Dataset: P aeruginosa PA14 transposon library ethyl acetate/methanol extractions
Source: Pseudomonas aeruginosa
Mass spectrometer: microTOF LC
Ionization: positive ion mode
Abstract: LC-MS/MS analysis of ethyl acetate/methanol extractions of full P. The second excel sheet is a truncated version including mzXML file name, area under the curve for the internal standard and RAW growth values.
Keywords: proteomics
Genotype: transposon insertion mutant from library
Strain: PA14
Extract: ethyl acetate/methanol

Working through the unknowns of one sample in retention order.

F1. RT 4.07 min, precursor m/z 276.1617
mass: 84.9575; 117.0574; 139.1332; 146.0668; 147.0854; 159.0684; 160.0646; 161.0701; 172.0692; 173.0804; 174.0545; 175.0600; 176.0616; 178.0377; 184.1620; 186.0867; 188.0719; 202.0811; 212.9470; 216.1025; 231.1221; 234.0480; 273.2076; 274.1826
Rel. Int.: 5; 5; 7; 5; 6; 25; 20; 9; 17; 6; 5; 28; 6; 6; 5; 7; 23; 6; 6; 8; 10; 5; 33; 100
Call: Ion formula C16H22NO3+; adduct and structure open. This scan alone may not settle the call. Much of the strong signal is not assigned to this ion.

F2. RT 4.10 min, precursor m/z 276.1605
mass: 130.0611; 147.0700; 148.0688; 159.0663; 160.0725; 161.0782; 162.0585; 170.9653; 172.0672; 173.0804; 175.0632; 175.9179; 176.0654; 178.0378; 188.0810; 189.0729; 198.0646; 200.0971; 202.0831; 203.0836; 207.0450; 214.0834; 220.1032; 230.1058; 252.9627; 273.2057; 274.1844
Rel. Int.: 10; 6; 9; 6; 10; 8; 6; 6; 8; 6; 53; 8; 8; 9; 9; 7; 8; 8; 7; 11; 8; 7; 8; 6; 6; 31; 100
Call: C16H22NO3+; most likely C16H21NO3 as [M+H]+. No structure assigned. Much of the strong signal is not assigned to this ion.

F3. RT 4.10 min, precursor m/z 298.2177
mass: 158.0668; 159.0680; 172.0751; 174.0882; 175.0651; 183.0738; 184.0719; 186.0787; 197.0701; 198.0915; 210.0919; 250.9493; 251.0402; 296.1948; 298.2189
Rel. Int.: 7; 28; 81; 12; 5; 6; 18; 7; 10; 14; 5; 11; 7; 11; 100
label: -; -; C11H10NO+; -; -; -; -; -; -; C13H12NO+; -; -; -; -; precursor
Call: C20H28NO+; most likely C20H27NO as [M+H]+. No structure assigned.
Possible structures for C20H27NO [M+H]+ (probability): 24% 2-[(Z)-undec-4-enyl]-1H-quinolin-4-one, CCCCCCC=CCCCc1cc(=O)c2ccccc2[nH]1 | 4% 2-undec-3-enyl-1H-quinolin-4-one, CCCCCCCC=CCCc1cc(=O)c2ccccc2[nH]1 | 72% something else

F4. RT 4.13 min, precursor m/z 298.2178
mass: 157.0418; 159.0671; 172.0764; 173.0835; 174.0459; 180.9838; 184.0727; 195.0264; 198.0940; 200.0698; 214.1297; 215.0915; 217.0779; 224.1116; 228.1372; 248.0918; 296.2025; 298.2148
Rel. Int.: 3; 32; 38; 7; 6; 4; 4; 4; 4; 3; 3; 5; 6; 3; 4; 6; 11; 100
label: -; -; C11H10NO+; -; -; -; -; -; -; -; -; -; -; -; C15H18NO+; -; -; precursor
Call: [M+H]+ of C20H27NO; a weak lead is CCCCCCCCC=CCc1cc(=O)c2ccccc2[nH]1 or something close to it. Class: Quinolines and derivatives.
Possible structures for C20H27NO [M+H]+ (probability): 30% 2-[(Z)-undec-4-enyl]-1H-quinolin-4-one, CCCCCCC=CCCCc1cc(=O)c2ccccc2[nH]1 | 10% 2-undec-3-enyl-1H-quinolin-4-one, CCCCCCCC=CCCc1cc(=O)c2ccccc2[nH]1 | 5% 2-octyl-1-prop-1-enylquinolin-4-one, CC=Cn1c(CCCCCCCC)cc(=O)c2ccccc21 | 4% CCCCCCCCC=CCc1cc(=O)c2ccccc2[nH]1 | 51% something else

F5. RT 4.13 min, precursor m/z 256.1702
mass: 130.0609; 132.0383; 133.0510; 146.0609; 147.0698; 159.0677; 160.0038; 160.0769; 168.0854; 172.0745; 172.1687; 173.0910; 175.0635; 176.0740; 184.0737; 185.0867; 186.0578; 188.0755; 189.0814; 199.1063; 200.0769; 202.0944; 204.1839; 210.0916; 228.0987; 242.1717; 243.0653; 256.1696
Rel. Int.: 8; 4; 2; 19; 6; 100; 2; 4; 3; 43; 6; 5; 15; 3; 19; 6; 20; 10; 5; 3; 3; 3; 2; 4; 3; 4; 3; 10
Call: Likely calcium adduct ion: CaC13H28O2+.

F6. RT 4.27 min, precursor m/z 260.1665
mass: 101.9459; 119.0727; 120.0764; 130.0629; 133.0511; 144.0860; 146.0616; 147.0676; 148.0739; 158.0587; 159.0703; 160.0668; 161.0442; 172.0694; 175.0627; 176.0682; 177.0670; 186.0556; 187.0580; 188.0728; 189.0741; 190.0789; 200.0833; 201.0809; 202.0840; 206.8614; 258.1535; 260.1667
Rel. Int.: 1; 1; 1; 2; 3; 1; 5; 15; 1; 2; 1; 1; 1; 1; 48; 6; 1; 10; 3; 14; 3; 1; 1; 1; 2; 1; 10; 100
label: -; -; -; -; -; -; C9H8NO+; -; -; -; -; -; -; -; -; -; -; -; -; -; -; -; -; -; C12H12NO2+; -; -; precursor
Call: C16H22NO2+; most likely C16H21NO2 as [M+H]+. No structure assigned.
Possible structures for C16H21NO2 [M+H]+ (probability): 38% 2-heptyl-3-hydroxy-4(1H)-Quinolone, CCCCCCCc1nc2ccccc2c(O)c1O | 62% something else

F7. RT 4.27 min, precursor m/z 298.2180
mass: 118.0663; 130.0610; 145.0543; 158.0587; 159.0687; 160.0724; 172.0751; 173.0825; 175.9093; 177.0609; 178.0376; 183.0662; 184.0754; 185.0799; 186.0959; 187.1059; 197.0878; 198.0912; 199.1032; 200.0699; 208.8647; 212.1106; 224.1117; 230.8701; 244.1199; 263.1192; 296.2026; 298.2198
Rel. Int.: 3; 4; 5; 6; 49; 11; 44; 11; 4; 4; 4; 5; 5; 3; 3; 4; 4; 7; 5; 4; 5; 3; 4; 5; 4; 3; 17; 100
label: C8H8N+; -; -; C10H8NO+; -; -; C11H10NO+; -; -; -; -; -; C12H10NO+; -; -; -; -; C13H12NO+; -; -; -; -; -; -; -; -; -; precursor
Call: [M+H]+ of C20H27NO; a weak lead is CCCCCCCCC=CCc1cc(=O)c2ccccc2[nH]1 or something close to it.
Possible structures for C20H27NO [M+H]+ (probability): 50% CCCCCCCCC=CCc1cc(=O)c2ccccc2[nH]1 | 6% 2-[(E)-dec-1-enyl]-1-methylquinolin-4-one, CCCCCCCCC=Cc1cc(=O)c2ccccc2n1C | 4% 2-octyl-1-prop-1-enylquinolin-4-one, CC=Cn1c(CCCCCCCC)cc(=O)c2ccccc21 | 40% something else

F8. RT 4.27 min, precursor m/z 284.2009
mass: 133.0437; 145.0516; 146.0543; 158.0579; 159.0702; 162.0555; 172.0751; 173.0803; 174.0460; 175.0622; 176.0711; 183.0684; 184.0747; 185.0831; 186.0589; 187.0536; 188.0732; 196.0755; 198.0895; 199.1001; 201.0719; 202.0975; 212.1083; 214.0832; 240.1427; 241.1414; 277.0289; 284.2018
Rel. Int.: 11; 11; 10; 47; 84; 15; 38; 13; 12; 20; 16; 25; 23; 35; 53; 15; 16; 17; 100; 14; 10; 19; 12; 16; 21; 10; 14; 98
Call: Ion formula probably C19H26NO+. This scan alone may not settle the call. Much of the strong signal is not assigned to this ion.
